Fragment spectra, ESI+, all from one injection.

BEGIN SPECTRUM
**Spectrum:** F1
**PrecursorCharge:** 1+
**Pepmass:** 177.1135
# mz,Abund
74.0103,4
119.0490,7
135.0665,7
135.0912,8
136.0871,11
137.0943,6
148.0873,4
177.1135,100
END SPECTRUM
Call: Best ion formula, uncertain: C9H13N4+. RT 11.8 min.
Peak formulas, by exact mass: 177.1135: precursor; 148.0873: C8H10N3+ (CH3N lost); 137.0943: C7H11N3+•; 136.0871: C7H10N3+ (C2H3N lost); 135.0912: C8H11N2+ (CH2N2 lost); 135.0665: C6H7N4+ (C3H6 lost)

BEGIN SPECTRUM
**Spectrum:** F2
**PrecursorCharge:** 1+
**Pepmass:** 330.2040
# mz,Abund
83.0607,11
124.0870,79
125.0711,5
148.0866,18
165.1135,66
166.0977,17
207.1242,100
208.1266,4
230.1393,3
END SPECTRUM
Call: Best ion formula, uncertain: C16H24N7O+. This ion alone may not settle the call. RT 11.8 min.
Peak formulas, by exact mass: 207.1242: C10H15N4O+; 166.0977: C8H12N3O+; 165.1135: C8H13N4+; 148.0866: C8H10N3+; 125.0711: C6H9N2O+; 124.0870: C6H10N3+; 83.0607: C4H7N2+

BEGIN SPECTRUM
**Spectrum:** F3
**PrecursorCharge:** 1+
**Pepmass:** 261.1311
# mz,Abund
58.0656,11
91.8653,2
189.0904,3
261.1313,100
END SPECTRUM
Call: Best ion formula, uncertain: C10H22NaO6+. This ion alone may not settle the call. RT 11.8 min.

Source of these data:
Organism or sample type: Pseudomonas psychrophila
Acquired on: Q Exactive
Preparation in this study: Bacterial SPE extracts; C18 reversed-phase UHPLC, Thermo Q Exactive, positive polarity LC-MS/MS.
Run type: standard
Method: C18 RP, positive, Q Exactive
Material: standard mix
Dataset: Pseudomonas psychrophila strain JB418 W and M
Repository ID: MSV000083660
